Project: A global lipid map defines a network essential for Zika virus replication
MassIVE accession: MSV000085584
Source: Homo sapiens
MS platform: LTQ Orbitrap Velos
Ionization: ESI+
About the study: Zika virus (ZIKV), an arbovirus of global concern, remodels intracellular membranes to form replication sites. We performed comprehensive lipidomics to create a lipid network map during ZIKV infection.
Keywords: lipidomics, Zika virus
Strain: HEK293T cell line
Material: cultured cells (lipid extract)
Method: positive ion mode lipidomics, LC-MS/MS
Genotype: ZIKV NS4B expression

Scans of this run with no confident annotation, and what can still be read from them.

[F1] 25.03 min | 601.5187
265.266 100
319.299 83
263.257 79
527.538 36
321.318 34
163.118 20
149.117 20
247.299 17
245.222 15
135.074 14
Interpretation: Tentative composition C39H69O4+. Some main peaks are unassigned, so the spectrum may be mixed.

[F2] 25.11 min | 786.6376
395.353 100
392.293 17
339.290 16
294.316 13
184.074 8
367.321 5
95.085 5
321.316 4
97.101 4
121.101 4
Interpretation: Tentatively the lipid PE O-40:2 (C45H88NO7P, [M+H]+).
Peak assignments: 95.085 C7H11+ | 97.101 C7H13+ | 121.101 C9H13+ | 184.074 C5H15NO4P+ | 294.316 C20H40N+ | 321.316 C22H41O+ | 339.290 C21H39O3+ | 367.321 C23H43O3+ | 392.293 C20H43NO4P+ | 395.353 C25H47O3+

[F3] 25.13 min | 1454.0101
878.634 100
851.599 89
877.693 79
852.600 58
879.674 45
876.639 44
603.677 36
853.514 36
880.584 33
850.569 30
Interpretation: Tentative composition C81H147O17P2+. Another ion of the same compound would help confirm this. Some main peaks are unassigned, so the spectrum may be mixed.

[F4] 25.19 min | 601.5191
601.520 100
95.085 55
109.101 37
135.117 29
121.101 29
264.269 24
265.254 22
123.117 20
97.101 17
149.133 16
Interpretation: Ion C39H69O4+, likely [M+H-H2O]+ of C39H70O5; structure open.
Peak assignments: 95.085 C7H11+ | 97.101 C7H13+ | 109.101 C8H13+ | 121.101 C9H13+ | 123.117 C9H15+ | 135.117 C10H15+ | 149.133 C11H17+ | 601.520 C39H69O4+ (precursor)

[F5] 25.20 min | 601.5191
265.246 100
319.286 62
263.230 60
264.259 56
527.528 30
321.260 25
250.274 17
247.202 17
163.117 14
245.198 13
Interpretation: Tentative composition C39H69O4+. This scan alone may not settle the call. Some main peaks are unassigned, so the spectrum may be mixed.

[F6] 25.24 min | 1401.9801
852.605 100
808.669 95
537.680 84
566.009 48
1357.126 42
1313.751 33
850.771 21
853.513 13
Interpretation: Tentative composition C77H143O17P2+. Another ion of the same compound would help confirm this.

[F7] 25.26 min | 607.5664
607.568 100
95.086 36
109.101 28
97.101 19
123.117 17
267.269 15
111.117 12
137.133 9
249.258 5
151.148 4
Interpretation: Ion formula C39H75O4+; adduct and structure open. Class: Glycerolipids.
Peak assignments: 95.086 C7H11+ | 97.101 C7H13+ | 109.101 C8H13+ | 111.117 C8H15+ | 123.117 C9H15+ | 137.133 C10H17+ | 151.148 C11H19+ | 249.258 C18H33+ | 267.269 C18H35O+ | 607.568 C39H75O4+ (precursor)

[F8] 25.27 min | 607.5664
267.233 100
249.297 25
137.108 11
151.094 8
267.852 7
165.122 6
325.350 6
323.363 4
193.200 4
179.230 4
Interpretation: Ion formula C39H75O4+; adduct and structure open. This scan alone may not settle the call.
Peak assignments: 267.233 C17H31O2+

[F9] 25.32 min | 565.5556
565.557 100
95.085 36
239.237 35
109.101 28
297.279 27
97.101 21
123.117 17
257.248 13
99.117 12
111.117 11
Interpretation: Tentative formulas, best first: C37H73O3+ (95% of fragment height). If right, neutral C37H72O3, [M+H]+. Under C37H73O3+: peaks explained: 297.279 C19H37O2+, 257.248 C16H33O2+, 239.237 C16H31O+, 123.117 C9H15+, 111.117 C8H15+, 109.101 C8H13+, 99.117 C7H15+, 97.101 C7H13+, 95.085 C7H11+.

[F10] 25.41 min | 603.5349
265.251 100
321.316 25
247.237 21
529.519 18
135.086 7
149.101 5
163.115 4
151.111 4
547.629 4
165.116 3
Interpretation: Tentative composition C39H71O4+.

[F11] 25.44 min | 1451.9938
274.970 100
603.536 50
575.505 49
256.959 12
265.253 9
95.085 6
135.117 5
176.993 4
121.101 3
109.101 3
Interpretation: Ion C79H146NaO17P2+, likely [M+Na]+ of C79H146O17P2; structure open. Class: Glycerophospholipids.
Peak assignments: 95.085 C7H11+ | 135.117 C10H15+ | 176.993 C3H7NaO5P+ | 256.959 C3H8NaO8P2+ | 265.253 C18H33O+ | 274.970 C3H10NaO9P2+

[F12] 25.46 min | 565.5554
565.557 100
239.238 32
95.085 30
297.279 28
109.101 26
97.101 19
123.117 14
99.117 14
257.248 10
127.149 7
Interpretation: Tentative formulas, best first: C37H73O3+ (85% of fragment height). If right, neutral C37H72O3, [M+H]+. Under C37H73O3+: assigned ions: 297.279 C19H37O2+, 257.248 C16H33O2+, 239.238 C16H31O+, 127.149 C9H19+, 123.117 C9H15+, 109.101 C8H13+, 99.117 C7H15+, 97.101 C7H13+, 95.085 C7H11+.

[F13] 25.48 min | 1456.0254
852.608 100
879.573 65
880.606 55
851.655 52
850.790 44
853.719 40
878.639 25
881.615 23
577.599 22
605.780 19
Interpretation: Tentative composition C81H149O17P2+. Another ion of the same compound would help confirm this. Some main peaks are unassigned, so the spectrum may be mixed.

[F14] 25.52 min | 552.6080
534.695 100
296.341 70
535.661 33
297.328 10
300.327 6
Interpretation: Tentative composition C37H78NO+.

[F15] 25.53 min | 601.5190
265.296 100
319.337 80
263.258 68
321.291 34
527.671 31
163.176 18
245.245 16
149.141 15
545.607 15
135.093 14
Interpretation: Tentative composition C39H69O4+. This scan alone may not settle the call. Some main peaks are unassigned, so the spectrum may be mixed.

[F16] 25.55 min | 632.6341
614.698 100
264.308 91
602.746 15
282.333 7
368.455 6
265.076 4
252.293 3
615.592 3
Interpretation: Ion formula C42H82NO2+; adduct and structure open. This scan alone may not settle the call. Some main peaks are unassigned, so the spectrum may be mixed.

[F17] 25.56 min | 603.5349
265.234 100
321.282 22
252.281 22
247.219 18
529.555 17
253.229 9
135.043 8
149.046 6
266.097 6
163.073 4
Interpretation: Tentative composition C39H71O4+. Some main peaks are unassigned, so the spectrum may be mixed.

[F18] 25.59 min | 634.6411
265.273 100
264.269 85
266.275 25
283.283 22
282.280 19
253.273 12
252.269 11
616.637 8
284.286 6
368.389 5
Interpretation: Tentative composition C42H82NO2+. The selected precursor is its M+2 isotope peak.

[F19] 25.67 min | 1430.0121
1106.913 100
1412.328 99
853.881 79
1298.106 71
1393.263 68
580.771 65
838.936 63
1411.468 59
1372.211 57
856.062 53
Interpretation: Tentative composition C79H147O17P2+. Another ion of the same compound would help confirm this.

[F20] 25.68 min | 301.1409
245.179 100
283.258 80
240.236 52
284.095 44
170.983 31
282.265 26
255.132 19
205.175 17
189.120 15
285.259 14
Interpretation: Tentative composition C16H22NaO4+. This scan alone may not settle the call. Some main peaks are unassigned, so the spectrum may be mixed.

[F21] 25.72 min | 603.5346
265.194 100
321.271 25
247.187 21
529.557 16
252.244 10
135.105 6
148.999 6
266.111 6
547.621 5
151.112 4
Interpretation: Tentative composition C39H71O4+.

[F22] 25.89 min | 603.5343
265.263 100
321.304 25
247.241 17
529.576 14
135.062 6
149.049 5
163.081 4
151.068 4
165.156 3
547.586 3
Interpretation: Tentative composition C39H71O4+. Some main peaks are unassigned, so the spectrum may be mixed.

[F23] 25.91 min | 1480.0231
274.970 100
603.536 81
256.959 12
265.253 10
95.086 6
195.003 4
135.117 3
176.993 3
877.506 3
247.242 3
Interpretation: Ion C81H150NaO17P2+, likely [M+Na]+ of C81H150O17P2; structure open. Class: Glycerophospholipids.
Peak assignments: 95.086 C7H11+ | 256.959 C3H8NaO8P2+ | 265.253 C18H33O+ | 274.970 C3H10NaO9P2+

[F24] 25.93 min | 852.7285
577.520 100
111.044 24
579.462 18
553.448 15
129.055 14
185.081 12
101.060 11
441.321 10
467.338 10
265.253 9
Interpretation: Tentative composition C51H98NO8+.
Peak assignments: 101.060 C5H9O2+ | 111.044 C6H7O2+ | 129.055 C6H9O3+ | 185.081 C9H13O4+ | 265.253 C18H33O+ | 441.321 C25H45O6+ | 467.338 C27H47O6+ | 553.448 C33H61O6+ | 577.520 C37H69O4+ | 579.462 C35H63O6+

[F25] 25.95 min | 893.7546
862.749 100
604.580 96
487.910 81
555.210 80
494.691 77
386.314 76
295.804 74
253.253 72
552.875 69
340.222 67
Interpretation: Ion formula C53H101N2O8+; adduct and structure open. Another ion of the same compound would help confirm this.

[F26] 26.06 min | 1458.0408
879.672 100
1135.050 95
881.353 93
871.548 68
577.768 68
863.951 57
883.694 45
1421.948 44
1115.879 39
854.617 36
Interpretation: Tentative composition C81H151O17P2+. Another ion of the same compound would help confirm this.

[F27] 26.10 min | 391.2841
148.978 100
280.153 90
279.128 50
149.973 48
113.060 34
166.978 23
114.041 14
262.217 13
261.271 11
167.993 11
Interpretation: Tentative composition C24H39O4+. Some main peaks are unassigned, so the spectrum may be mixed.

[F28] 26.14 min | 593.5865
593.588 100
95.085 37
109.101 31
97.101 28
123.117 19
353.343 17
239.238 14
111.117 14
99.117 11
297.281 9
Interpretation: Tentative composition C39H77O3+. Another ion of the same compound would help confirm this.
Peak assignments: 95.085 C7H11+ | 97.101 C7H13+ | 99.117 C7H15+ | 109.101 C8H13+ | 111.117 C8H15+ | 123.117 C9H15+ | 239.238 C16H31O+ | 353.343 C23H45O2+ | 593.588 C39H77O3+ (precursor)

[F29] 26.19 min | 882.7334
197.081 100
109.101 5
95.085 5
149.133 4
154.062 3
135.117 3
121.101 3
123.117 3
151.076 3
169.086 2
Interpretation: Likely Ubiquinol, COc1c(O)c(C)c(CC=C(C)CCC=C(C)CCC=C(C)CCC=C(C)CCC=C(C)CCC=C(C)CCC=C(C)CCC=C(C)CCC=C(C)CCC=C(C)C)c(O)c1OC (C59H92O4, [M+NH4]+). Class: Prenol lipids.
Peak assignments: 95.085 C7H11+ | 109.101 C8H13+ | 197.081 C10H13O4+ (*Cc1c(C)c(O)c(OC)c(OC)c1O)
Candidates for C59H92O4 [M+NH4]+, with the chance of each: Ubiquinol, COc1c(O)c(C)c(CC=C(C)CCC=C(C)CCC=C(C)CCC=C(C)CCC=C(C)CCC=C(C)CCC=C(C)CCC=C(C)CCC=C(C)CCC=C(C)C)c(O)c1OC (0.73) | something else (0.27)

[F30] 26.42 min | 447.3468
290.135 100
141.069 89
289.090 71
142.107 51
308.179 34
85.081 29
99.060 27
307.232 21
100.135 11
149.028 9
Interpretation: Tentative composition C28H47O4+. Some main peaks are unassigned, so the spectrum may be mixed.
